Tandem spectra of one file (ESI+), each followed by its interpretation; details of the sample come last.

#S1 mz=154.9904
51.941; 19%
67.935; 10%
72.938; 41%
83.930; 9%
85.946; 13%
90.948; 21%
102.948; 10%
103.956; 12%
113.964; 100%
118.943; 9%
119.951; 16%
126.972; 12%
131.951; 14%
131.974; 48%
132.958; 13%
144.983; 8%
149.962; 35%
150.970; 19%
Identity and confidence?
Reads as inorganic or metal-containing ion. tR 8.9 min.

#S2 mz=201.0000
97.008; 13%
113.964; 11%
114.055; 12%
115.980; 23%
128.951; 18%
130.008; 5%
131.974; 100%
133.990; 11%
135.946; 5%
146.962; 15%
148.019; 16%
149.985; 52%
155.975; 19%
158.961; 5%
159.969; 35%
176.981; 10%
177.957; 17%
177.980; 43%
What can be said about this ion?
Reads as inorganic or metal-containing ion. tR 8.9 min.

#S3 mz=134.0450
56.965; 1%
64.928; 1%
72.045; 3%
74.024; 3%
88.039; 100% C3H6NO2+
90.055; 17% C3H8NO2+
92.900; 6%
93.045; 6%
94.053; 6%
97.008; 1%
107.086; 3%
115.087; 1%
115.965; 1%
116.071; 4%
123.965; 3%
125.003; 1%
128.979; 1%
134.045; 6% C4H8NO4+ (precursor)
Best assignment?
[M+H]+ of C4H7NO4; best candidate, uncertain: Aspartic acid, NC(CC(=O)O)C(=O)O. tR 9.0 min.
Ranked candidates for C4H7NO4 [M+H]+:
  Aspartic acid, NC(CC(=O)O)C(=O)O: 68%
  2-(carboxyamino)propanoic acid, CC(NC(=O)O)C(=O)O: 4%
  not listed: 28%

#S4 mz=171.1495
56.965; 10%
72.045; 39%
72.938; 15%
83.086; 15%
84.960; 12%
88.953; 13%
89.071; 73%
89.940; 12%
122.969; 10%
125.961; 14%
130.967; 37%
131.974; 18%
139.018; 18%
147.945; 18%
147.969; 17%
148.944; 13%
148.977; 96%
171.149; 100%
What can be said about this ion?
Ion formula probably C9H19N2O+. Some main peaks are unassigned, so the spectrum may be mixed. tR 9.0 min.

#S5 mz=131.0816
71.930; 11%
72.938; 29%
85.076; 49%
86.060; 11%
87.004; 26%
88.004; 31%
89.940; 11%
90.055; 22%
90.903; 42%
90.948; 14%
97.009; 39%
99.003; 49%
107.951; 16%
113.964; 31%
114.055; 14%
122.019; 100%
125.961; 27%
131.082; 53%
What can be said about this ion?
Ion C5H11N2O2+, likely [M+H]+ of C5H10N2O2; structure open. Some main peaks are unassigned, so the spectrum may be mixed. tR 9.0 min.

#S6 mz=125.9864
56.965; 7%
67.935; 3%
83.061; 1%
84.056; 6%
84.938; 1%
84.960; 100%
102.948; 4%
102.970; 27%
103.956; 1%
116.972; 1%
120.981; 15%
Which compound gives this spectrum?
Probably not a sample metabolite as such: calcium adduct ion, CaC3H4NO2+. tR 9.0 min.

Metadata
Acquired on: Q Exactive
Study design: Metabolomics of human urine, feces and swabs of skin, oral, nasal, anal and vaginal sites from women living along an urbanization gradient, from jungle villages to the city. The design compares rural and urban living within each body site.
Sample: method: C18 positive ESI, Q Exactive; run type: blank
Project: Amerindians UrbanizationGradient
